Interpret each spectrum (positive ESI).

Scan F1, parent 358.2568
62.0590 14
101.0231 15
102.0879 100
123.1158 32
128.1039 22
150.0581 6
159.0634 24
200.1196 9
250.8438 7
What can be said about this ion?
Ion formula probably C19H36NO5+. A better scan would help confirm this. Elutes at 17.2 min.

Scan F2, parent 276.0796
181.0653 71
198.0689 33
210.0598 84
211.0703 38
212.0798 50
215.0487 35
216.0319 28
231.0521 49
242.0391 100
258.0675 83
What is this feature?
Ion formula probably C13H14N3O2S+. (p = 0.57). Elutes at 16.8 min.
Peaks: 210.0598 C10H12NO2S+ (C3H2N2 lost); 212.0798 C12H10N3O+ (CH4OS lost); 242.0391 C12H8N3OS+ (CH6O lost); 258.0675 C13H12N3OS+ (H2O lost)
Ranked candidates for C13H13N3O2S [M+H]+: Collismycin A, COc1cc(-c2ccccn2)nc(C=NO)c1SC: 0.43; none of these: 0.57

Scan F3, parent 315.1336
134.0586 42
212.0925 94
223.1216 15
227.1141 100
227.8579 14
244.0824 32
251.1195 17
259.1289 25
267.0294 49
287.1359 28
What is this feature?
Ion formula probably C17H19N2O4+. A better scan would help confirm this. (p = 0.77). Elutes at 16.8 min.
Peaks: 134.0586 C8H8NO+; 212.0925 C10H14NO4+; 223.1216 C15H15N2+ (C2H4O4 lost); 251.1195 C16H15N2O+ (CH2O2 + H2O lost); 287.1359 C16H19N2O3+ (CO lost)

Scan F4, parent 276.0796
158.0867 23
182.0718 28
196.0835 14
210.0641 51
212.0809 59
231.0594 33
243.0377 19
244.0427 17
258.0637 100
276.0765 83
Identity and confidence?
Composition C13H14N3O2S+; not identified further. A better scan would help confirm this. Elutes at 16.8 min.

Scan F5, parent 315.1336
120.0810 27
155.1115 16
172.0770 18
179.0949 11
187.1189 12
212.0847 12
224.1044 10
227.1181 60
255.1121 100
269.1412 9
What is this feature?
Ion formula probably C17H19N2O4+. (p = 0.55). Elutes at 16.7 min.
Peaks: 120.0810 C8H10N+; 172.0770 C11H10NO+; 227.1181 C14H15N2O+ (C3H4O3 lost); 255.1121 C15H15N2O2+ (C2H4O2 lost)
Ranked candidates for C17H18N2O4 [M+H]+: CC(=O)OC1CCn2c3c(c(C)c21)C(=O)C(N1CC1)=C(C)C3=O: 0.14; DMCM, CCc1c(C(=O)OC)ncc2[nH]c3cc(OC)c(OC)cc3c12: 0.07; CC(=O)OC1CCc2c3c(n(C)c21)C(=O)C(N1CC1)=C(C)C3=O: 0.04; none of these: 0.75

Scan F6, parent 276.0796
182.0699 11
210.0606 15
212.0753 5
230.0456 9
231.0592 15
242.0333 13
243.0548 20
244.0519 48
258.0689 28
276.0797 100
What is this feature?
Likely Collismycin A, COc1cc(-c2ccccn2)nc(C=NO)c1SC (C13H13N3O2S, [M+H]+). (p = 0.83). Elutes at 17.2 min.
Peaks: 182.0699 C11H8N3+ (C2H6O2S lost); 231.0592 C12H11N2OS+ (CH3NO lost); 244.0519 C12H10N3OS+ (CH4O lost); 258.0689 C13H12N3OS+ (H2O lost); 276.0797 C13H14N3O2S+ (precursor)
Ranked candidates for C13H13N3O2S [M+H]+: Collismycin A, COc1cc(-c2ccccn2)nc(C=NO)c1SC: 0.83; none of these: 0.17

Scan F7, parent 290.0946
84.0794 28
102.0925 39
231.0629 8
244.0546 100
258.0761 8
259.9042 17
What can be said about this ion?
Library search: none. Ranked ion formulas (unconfirmed): C13H21ClNO2S+, score 0.21. By mass alone: 84.0794 C5H10N+. Commonly read as 84.0794 (lysine or pipecolate immonium), though other structures fit. Elutes at 17.1 min.

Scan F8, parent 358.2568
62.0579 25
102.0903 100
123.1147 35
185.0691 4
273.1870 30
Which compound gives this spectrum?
Ion formula probably C19H36NO5+. A better scan would help confirm this. (p = 0.60). Elutes at 17.2 min.
Peaks: 102.0903 C5H12NO+; 273.1870 C18H25O2+ (CH11NO3 lost)

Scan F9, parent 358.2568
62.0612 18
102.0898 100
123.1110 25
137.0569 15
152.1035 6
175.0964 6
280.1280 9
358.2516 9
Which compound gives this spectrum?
Ion formula probably C19H36NO5+. A better scan would help confirm this. (p = 0.64). Elutes at 17.0 min.
Peaks: 62.0612 C2H8NO+; 102.0898 C5H12NO+; 175.0964 C8H15O4+

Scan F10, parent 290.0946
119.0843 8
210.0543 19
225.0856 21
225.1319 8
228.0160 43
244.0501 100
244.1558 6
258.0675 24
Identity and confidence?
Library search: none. Formula: undetermined. Neutral losses: CH4O to 258.0675, C2H6O to 244.0501. Elutes at 17.1 min.

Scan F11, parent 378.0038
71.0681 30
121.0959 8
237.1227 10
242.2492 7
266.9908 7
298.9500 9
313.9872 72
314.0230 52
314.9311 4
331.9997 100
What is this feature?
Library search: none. Formula: undetermined. Neutral losses: CH2O2 to 331.9997, CH2O2 + H2O to 313.9872. Elutes at 16.7 min.

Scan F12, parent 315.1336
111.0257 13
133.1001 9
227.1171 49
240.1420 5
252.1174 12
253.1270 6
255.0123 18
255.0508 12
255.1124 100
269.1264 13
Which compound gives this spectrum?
Likely formula C17H18N2O4 ([M+H]+, ion C17H19N2O4+). (p = 0.81). Elutes at 16.9 min.
Peaks: 133.1001 C10H13+; 227.1171 C14H15N2O+ (C3H4O3 lost); 255.1124 C15H15N2O2+ (C2H4O2 lost); 269.1264 C16H17N2O2+ (CH2O2 lost)
Ranked candidates for C17H18N2O4 [M+H]+: DMCM, CCc1c(C(=O)OC)ncc2[nH]c3cc(OC)c(OC)cc3c12: 0.11; CC(=O)OC1CCn2c3c(c(C)c21)C(=O)C(N1CC1)=C(C)C3=O: 0.07; CC(=O)OC1CCc2c3c(n(C)c21)C(=O)C(N1CC1)=C(C)C3=O: 0.03; none of these: 0.79

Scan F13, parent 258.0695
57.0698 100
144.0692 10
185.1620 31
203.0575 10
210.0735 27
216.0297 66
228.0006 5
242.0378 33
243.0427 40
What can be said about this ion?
Ion formula probably C13H12N3OS+. This ion alone may not settle the call. Elutes at 16.8 min.

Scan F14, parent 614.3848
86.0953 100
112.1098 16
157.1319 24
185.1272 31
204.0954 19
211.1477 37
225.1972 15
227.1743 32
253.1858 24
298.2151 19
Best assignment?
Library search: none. Formula: undetermined. By mass alone: 86.0953 C5H12N+. Commonly read as 86.0953 (leucine or isoleucine immonium), though other structures fit. Elutes at 17.2 min.

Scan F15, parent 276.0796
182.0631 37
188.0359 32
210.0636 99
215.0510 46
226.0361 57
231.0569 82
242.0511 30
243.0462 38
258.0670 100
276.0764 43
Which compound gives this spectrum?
[M+H]+ of C13H13N3O2S; best candidate, uncertain: Collismycin A, COc1cc(-c2ccccn2)nc(C=NO)c1SC. (p = 0.52). Elutes at 16.6 min.
Peaks: 182.0631 C9H12NOS+ (C4H2N2O lost); 210.0636 C12H8N3O+ (CH6OS lost); 231.0569 C12H11N2OS+ (CH3NO lost); 258.0670 C13H12N3OS+ (H2O lost); 276.0764 C13H14N3O2S+ (precursor)
Ranked candidates for C13H13N3O2S [M+H]+: Collismycin A, COc1cc(-c2ccccn2)nc(C=NO)c1SC: 0.52; none of these: 0.48

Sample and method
Sample origin: Streptomyces sp.
Acquired on: 6530A Q-TOF LC/MS
Sample: latitude and longitude as deposited: 26.59 N, 102.03 W
Study: Mexican Actinobacterial Isolates
